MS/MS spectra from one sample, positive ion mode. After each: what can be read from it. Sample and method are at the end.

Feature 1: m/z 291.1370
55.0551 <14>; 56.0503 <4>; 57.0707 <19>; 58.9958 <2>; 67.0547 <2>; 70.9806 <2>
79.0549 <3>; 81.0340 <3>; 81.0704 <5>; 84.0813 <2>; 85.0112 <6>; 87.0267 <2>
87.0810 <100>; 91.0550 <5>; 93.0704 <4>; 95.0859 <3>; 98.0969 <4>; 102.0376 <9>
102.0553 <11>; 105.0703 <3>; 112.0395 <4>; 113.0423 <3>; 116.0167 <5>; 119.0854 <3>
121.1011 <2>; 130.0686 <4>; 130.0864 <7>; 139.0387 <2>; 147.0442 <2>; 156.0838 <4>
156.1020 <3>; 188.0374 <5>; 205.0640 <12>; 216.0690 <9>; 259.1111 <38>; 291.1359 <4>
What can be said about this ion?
Mass differences fit CH4O to 259.1111. Ion formula probably C12H23N2O4S+. (p = 0.78). CE 27.5.

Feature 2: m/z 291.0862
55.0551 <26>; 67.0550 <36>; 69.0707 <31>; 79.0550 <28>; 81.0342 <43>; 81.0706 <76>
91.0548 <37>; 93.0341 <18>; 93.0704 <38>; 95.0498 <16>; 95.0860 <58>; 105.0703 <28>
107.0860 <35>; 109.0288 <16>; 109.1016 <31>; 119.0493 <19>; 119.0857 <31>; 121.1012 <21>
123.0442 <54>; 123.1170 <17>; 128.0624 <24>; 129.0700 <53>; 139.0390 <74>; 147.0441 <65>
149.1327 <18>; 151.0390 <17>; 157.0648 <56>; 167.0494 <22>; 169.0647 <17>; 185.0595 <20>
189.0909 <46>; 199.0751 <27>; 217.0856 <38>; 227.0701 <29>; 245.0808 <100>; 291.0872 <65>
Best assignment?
Mass differences fit CH2O2 to 245.0808, CH2O2 + H2O to 227.0701, C2H2O3 to 217.0856. By mass alone: 139.0390 C7H7O3+, 129.0700 C10H9+, 123.0442 C7H7O2+, 95.0860 C7H11+, 93.0704 C7H9+. CE 27.5.

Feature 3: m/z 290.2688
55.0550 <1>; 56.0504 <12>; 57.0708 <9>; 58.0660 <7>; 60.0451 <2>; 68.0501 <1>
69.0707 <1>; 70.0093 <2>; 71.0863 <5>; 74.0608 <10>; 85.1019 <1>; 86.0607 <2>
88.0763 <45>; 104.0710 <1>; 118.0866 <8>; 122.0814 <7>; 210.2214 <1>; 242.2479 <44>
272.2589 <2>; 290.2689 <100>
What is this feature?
C16H36NO3+; most likely C16H35NO3 as [M+H]+. No structure assigned. (p = 0.89). CE 27.5.
Possible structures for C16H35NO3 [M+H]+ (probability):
N,N-bis(2-hydroxyethyl)dodecan-1-amine oxide, CCCCCCCCCCCC[N+]([O-])(CCO)CCO, p=0.49
none of these, p=0.51

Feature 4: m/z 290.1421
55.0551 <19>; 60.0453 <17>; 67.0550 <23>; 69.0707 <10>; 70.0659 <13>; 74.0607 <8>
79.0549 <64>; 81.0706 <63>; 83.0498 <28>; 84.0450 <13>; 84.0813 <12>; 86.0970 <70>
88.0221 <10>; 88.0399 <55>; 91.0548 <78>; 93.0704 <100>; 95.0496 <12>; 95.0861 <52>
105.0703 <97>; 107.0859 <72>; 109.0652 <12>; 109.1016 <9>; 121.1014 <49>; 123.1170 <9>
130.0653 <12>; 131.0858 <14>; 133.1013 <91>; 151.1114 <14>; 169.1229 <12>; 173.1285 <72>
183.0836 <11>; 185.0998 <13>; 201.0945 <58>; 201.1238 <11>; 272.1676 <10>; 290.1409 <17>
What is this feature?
Fragment formulas: 105.0703 C8H9+, 93.0704 C7H9+. Ion formula probably C13H24NO4S+. (p = 0.80). CE 27.5.

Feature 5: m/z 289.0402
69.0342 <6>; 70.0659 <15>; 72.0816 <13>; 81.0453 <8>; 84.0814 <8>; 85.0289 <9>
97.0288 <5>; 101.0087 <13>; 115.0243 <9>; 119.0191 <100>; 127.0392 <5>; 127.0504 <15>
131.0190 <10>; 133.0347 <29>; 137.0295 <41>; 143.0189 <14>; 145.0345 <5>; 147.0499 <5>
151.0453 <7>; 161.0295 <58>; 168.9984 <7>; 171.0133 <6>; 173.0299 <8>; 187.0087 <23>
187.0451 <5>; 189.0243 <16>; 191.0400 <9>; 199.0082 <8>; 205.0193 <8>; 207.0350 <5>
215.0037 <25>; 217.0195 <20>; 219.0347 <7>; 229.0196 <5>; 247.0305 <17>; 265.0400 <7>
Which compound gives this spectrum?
Mass differences fit C2H2O to 247.0305. By mass alone: 85.0289 C4H5O2+. CE 27.5.

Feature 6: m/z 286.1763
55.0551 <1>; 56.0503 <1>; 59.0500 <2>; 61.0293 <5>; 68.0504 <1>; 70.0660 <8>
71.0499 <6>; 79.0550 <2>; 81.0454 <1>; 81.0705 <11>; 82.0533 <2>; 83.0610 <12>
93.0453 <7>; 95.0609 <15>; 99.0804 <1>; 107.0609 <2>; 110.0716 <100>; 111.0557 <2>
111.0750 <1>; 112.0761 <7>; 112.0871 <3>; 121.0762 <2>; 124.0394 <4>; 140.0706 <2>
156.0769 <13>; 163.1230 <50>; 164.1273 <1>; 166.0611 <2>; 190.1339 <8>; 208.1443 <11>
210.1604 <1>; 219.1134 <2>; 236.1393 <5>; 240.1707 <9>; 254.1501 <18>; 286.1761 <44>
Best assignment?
Mass differences fit CH4O to 254.1501. C13H24N3O4+; most likely C13H23N3O4 as [M+H]+. No structure assigned. (p = 0.80). CE 27.5.

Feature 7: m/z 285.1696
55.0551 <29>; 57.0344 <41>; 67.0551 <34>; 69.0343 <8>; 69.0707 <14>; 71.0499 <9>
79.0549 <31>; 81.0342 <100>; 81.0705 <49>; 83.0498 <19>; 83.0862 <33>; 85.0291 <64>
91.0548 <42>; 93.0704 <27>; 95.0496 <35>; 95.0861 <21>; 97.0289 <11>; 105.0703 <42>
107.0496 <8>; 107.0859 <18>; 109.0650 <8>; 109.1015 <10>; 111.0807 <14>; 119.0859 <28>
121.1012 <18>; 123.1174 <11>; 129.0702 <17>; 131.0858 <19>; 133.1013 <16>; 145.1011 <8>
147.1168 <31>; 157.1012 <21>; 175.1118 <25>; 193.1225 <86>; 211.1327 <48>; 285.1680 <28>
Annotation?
Mass differences fit C6H10O5 to 123.1174. Assigned ions: 211.1327 C12H19O3+, 193.1225 C12H17O2+, 91.0548 C7H7+, 85.0291 C4H5O2+, 81.0705 C6H9+, 81.0342 C5H5O+. C15H25O5+; most likely C15H24O5 as [M+H]+. No structure assigned. (p = 0.73). CE 27.5.
Possible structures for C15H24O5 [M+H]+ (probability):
O=C(CCCCCCCc1ccco1)OCC(O)CO (in silico), p=0.11
CCC=CCC1C(=O)CCC1CC(=O)OCC(O)CO, p=0.10
none of these, p=0.79

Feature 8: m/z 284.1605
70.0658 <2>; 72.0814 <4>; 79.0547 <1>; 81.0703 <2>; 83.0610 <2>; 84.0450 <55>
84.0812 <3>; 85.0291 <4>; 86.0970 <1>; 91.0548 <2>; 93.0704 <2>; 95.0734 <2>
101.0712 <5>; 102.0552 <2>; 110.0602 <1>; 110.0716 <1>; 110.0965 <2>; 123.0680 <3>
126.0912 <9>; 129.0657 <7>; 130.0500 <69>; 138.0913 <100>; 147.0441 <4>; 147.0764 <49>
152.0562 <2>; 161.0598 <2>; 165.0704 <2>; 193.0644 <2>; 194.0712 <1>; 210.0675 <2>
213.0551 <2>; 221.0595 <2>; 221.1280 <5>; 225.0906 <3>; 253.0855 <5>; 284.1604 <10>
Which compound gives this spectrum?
Ion formula probably C13H22N3O4+. (p = 0.65). CE 27.5.

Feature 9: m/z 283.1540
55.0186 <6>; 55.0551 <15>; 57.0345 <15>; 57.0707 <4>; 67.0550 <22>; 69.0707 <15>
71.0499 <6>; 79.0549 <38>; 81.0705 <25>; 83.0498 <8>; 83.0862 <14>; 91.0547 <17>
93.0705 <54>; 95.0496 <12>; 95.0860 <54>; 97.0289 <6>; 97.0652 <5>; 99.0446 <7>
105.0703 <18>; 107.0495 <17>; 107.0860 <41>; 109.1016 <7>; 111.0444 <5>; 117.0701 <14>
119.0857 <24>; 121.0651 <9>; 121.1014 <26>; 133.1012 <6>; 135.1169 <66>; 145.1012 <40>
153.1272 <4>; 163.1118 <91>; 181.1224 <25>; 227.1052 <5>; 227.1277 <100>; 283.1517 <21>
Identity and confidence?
Mass differences fit C6H10O5 to 121.1014. Peaks explained: 227.1277 C12H19O4+, 163.1118 C11H15O+, 135.1169 C10H15+. C15H23O5+; most likely C15H22O5 as [M+H]+. No structure assigned. (p = 0.81). CE 27.5.

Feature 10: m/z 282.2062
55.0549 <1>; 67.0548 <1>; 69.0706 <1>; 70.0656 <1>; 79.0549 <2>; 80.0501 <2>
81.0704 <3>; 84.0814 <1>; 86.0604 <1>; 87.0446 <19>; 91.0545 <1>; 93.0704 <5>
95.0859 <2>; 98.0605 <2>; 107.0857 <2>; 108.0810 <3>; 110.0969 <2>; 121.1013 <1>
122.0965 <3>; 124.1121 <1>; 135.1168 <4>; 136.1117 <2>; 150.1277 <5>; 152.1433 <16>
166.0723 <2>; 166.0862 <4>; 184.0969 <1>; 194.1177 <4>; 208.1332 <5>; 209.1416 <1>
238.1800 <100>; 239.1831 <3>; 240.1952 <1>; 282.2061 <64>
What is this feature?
Assigned ions: 238.1800 C14H24NO2+, 152.1433 C10H18N+, 87.0446 C4H7O2+. Ion formula probably C16H28NO3+. (p = 0.79). CE 27.5.

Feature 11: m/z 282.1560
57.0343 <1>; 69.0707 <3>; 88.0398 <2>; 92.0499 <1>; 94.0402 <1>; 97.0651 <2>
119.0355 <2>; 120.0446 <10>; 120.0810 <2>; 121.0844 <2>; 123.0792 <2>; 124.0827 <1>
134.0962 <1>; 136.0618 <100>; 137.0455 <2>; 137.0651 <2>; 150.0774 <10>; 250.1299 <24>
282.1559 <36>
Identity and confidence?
Mass differences fit CH4O to 250.1299. Assigned ions: 250.1299 C11H16N5O2+, 150.0774 C6H8N5+, 136.0618 C5H6N5+, 120.0446 C7H6NO+. C12H20N5O3+; most likely C12H19N5O3 as [M+H]+. No structure assigned. (p = 0.70). CE 27.5.

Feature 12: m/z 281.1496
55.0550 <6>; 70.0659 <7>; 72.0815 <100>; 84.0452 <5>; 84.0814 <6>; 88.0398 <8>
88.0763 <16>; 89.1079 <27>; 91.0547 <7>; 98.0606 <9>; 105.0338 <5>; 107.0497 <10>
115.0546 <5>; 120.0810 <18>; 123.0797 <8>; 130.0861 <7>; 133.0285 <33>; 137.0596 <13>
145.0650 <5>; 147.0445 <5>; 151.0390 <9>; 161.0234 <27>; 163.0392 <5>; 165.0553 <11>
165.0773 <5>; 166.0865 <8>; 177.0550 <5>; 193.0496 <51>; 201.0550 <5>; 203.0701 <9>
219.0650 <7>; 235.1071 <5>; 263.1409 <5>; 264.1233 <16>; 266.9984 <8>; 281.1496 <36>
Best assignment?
Mass differences fit NH3 to 264.1233. C14H21N2O4+; most likely C14H20N2O4 as [M+H]+. No structure assigned. (p = 0.79). CE 27.5.

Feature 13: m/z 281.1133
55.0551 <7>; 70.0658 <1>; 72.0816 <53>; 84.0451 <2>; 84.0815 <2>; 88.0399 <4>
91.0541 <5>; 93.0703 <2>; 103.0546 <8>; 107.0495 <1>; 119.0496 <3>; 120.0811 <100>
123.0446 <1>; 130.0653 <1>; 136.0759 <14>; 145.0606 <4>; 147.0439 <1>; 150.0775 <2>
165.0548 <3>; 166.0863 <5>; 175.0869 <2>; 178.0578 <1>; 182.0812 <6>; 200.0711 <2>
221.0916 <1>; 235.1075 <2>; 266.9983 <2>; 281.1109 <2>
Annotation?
[M+H]+ of C13H16N2O5; probably Asp-Phe, NC(CC(=O)O)C(=O)NC(Cc1ccccc1)C(=O)O or a near isomer. Likely class: Carboxylic acids and derivatives. (p = 0.86). CE 27.5.
Possible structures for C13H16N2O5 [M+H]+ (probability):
Asp-Phe, NC(CC(=O)O)C(=O)NC(Cc1ccccc1)C(=O)O, p=0.86
none of these, p=0.14

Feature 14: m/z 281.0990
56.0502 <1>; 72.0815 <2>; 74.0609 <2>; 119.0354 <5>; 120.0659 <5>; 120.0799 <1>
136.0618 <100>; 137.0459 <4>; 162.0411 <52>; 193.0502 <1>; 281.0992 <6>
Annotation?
[M+H]+ of C10H12N6O4; best candidate, uncertain: 3-hydroxy-2-(7H-purin-6-ylcarbamoylamino)butanoic acid, CC(O)C(NC(=O)Nc1ncnc2nc[nH]c12)C(=O)O. (p = 0.66). CE 27.5.
Possible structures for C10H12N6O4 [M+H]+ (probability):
3-hydroxy-2-(7H-purin-6-ylcarbamoylamino)butanoic acid, CC(O)C(NC(=O)Nc1ncnc2nc[nH]c12)C(=O)O, p=0.66
none of these, p=0.34

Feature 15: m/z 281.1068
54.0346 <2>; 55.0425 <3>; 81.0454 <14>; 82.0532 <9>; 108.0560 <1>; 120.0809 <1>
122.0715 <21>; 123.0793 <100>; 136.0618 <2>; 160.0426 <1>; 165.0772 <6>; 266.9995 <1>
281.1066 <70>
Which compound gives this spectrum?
Main product ions: 165.0772 C7H9N4O+, 122.0715 C6H8N3+, 81.0454 C4H5N2+. [M+H]+ of C12H16N4O2S; best candidate, uncertain: Cc1ncc(Cn2c(C)c(CCO)sc2=O)c(N)n1. (p = 0.66). CE 27.5.
Possible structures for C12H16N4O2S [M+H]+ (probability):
Cc1ncc(Cn2c(C)c(CCO)sc2=O)c(N)n1, p=0.66
none of these, p=0.34

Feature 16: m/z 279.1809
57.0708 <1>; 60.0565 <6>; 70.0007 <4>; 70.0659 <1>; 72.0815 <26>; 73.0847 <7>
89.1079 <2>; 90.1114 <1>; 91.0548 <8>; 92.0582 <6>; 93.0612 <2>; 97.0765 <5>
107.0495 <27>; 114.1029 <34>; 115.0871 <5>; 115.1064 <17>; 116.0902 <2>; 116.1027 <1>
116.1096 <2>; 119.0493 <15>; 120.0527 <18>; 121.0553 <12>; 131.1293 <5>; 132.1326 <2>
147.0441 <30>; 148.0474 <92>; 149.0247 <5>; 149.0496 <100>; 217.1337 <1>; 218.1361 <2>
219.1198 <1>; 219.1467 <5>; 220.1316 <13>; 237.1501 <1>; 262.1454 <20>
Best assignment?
By mass alone: 114.1029 C5H12N3+, 97.0765 C5H9N2+. CE 27.5.

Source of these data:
Organism listed for the study: Albizia julibrissin
Mass spectrometer: Q Exactive
Study: Reference metabolome of Albizia julibrissin, several tissues, redundant spectra removed
